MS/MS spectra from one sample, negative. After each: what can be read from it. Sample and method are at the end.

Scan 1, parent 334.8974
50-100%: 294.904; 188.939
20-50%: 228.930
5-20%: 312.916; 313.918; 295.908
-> Reads as inorganic or metal-containing ion. (p = 0.80). Retention time: 12.1 min.

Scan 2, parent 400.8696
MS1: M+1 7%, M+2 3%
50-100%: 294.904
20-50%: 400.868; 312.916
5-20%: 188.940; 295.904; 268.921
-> Reads as inorganic or metal-containing ion. (p = 0.80). Retention time: 12.1 min.

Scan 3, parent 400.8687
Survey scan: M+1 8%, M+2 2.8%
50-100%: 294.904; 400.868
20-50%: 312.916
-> Reads as inorganic or metal-containing ion. A better scan would help confirm this. (p = 0.78). Retention time: 12.1 min.

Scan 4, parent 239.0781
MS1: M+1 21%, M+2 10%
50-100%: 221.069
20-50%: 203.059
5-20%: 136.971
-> Ion formula C8H15O8-; adduct and structure open. A better scan would help confirm this. Retention time: 13.6 min.

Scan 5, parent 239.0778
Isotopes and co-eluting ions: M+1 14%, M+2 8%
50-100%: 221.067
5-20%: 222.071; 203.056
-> C8H15O8-; most likely C8H16O8 as [M-H]-. No structure assigned. A better scan would help confirm this. (p = 0.78). Retention time: 13.7 min.
Annotated peaks: 203.056 C8H11O6- (2 H2O lost) | 221.067 C8H13O7- (H2O lost)

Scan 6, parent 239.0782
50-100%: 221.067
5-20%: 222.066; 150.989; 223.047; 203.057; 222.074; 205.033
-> C8H15O8-; most likely C8H16O8 as [M-H]-. No structure assigned. A better scan would help confirm this. (p = 0.77). Retention time: 13.7 min.
Annotated peaks: 150.989 C3H3O7- (C5H12O lost) | 221.067 C8H13O7- (H2O lost) | 223.047 C7H11O8- (CH4 lost)

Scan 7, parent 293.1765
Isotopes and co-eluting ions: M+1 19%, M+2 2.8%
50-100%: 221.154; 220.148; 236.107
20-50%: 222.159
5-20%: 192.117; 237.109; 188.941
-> [M-H]- of C17H26O4; a weak lead is CC(C)(C)C1=CC(O)(CCC(=O)O)C=C(C(C)(C)C)C1=O or something close to it. (p = 0.51). Retention time: 13.7 min.
Ranked candidates for C17H26O4 [M-H]-: 0.34 CC(C)(C)C1=CC(O)(CCC(=O)O)C=C(C(C)(C)C)C1=O | 0.10 2-(3,5-ditert-butyl-4-hydroxyphenoxy)propanoic acid, CC(Oc1cc(C(C)(C)C)c(O)c(C(C)(C)C)c1)C(=O)O | 0.56 none of these
Annotated peaks: 220.148 C14H20O2-• | 221.154 C14H21O2- (C3H4O2 lost)

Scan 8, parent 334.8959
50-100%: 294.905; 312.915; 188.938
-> Reads as inorganic or metal-containing ion. A better scan would help confirm this. (p = 0.78). Retention time: 14.9 min.

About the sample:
Source: Asparagopsis taxiformis
MS platform: Bruker timsTOF
Study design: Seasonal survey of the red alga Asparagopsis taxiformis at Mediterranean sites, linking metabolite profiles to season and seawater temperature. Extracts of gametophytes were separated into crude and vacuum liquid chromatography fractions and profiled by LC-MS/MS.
Time: Fall
Material: gametophyte thalli
Sampling year: 2022
Sample metadata: month: 10; chromatography: Reversed phase; Phenomenex Kinetex C18 (50 x 2.1mm,1.7um)
Study: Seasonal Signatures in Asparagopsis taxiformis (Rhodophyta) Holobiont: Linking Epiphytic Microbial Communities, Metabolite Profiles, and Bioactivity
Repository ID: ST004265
